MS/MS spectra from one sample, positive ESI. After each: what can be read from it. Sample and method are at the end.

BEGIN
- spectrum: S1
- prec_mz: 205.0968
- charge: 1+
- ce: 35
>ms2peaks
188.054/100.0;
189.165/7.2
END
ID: Tentative composition C11H13N2O2+. A better scan would help confirm this. Much of the strong signal is not assigned to this ion. Retention time: 17.2 min.

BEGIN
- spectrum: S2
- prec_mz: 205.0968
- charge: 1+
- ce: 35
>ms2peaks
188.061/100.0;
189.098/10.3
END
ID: Tentative composition C11H13N2O2+. A better scan would help confirm this. Much of the strong signal is not assigned to this ion. Retention time: 17.3 min.

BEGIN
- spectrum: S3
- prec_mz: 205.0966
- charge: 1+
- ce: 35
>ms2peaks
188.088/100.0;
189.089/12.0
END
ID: Tentative composition C11H13N2O2+. A better scan would help confirm this. Much of the strong signal is not assigned to this ion. Retention time: 17.3 min.

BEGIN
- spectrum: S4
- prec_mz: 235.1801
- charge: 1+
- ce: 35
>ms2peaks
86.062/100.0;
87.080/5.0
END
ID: Tentative composition C14H23N2O+. Much of the strong signal is not assigned to this ion. Retention time: 17.3 min.

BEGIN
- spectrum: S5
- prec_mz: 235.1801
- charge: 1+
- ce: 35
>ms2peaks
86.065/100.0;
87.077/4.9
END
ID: Tentative composition C14H23N2O+. Much of the strong signal is not assigned to this ion. Retention time: 17.3 min.

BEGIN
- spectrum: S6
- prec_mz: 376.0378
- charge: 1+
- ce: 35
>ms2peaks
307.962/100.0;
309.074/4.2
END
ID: Tentative composition C15H17Cl3N3O2+. A better scan would help confirm this. Much of the strong signal is not assigned to this ion. Retention time: 17.3 min.

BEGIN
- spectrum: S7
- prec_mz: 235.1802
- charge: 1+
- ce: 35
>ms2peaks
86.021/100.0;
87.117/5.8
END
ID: Tentative composition C14H23N2O+. Much of the strong signal is not assigned to this ion. Retention time: 17.3 min.

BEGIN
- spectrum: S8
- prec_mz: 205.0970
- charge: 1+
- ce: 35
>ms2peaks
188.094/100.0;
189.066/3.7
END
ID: Tentative composition C11H13N2O2+. A better scan would help confirm this. Retention time: 17.3 min.

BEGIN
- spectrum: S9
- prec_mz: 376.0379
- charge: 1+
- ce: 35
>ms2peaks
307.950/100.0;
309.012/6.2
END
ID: Tentative composition C15H17Cl3N3O2+. A better scan would help confirm this. Much of the strong signal is not assigned to this ion. Retention time: 17.4 min.

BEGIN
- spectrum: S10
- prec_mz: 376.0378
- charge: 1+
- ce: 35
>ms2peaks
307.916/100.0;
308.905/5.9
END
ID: Composition C15H17Cl3N3O2+; not identified further. A better scan would help confirm this. Much of the strong signal is not assigned to this ion. Retention time: 17.4 min.

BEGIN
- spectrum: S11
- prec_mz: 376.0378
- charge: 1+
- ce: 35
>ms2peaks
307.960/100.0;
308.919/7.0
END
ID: Tentative composition C15H17Cl3N3O2+. A better scan would help confirm this. Much of the strong signal is not assigned to this ion. Retention time: 17.4 min.

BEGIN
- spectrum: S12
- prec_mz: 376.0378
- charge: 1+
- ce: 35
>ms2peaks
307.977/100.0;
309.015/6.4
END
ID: Likely Prochloraz, CCCN(CCOc1c(Cl)cc(Cl)cc1Cl)C(=O)n1ccnc1 (C15H16Cl3N3O2, [M+H]+). A better scan would help confirm this. Retention time: 17.4 min.
Annotated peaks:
- 307.977 = C10H9Cl3N3O2+ loss of C5H8
Possible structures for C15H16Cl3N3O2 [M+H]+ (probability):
- Prochloraz, CCCN(CCOc1c(Cl)cc(Cl)cc1Cl)C(=O)n1ccnc1: 0.81
- something else: 0.19

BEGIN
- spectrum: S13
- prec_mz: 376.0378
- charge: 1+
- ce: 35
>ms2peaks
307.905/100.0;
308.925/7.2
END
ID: Composition C15H17Cl3N3O2+; not identified further. A better scan would help confirm this. Much of the strong signal is not assigned to this ion. Retention time: 17.5 min.

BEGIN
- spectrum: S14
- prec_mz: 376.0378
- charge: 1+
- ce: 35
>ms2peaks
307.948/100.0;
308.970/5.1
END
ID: Tentative composition C15H17Cl3N3O2+. A better scan would help confirm this. Much of the strong signal is not assigned to this ion. Retention time: 17.5 min.

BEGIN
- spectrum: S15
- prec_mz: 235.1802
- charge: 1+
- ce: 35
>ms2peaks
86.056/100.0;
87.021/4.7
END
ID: Tentative composition C14H23N2O+. Much of the strong signal is not assigned to this ion. Retention time: 17.6 min.

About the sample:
Study organism: Cucurbita maxima
Acquired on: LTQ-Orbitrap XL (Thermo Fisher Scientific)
Sample metadata: organism: Cucurbita maxima; treatment: boiled; isolate: KDRI2022_SE67_CM0001; tissue: fruit
Data set: LC-MS analysis of boiled squash
Repository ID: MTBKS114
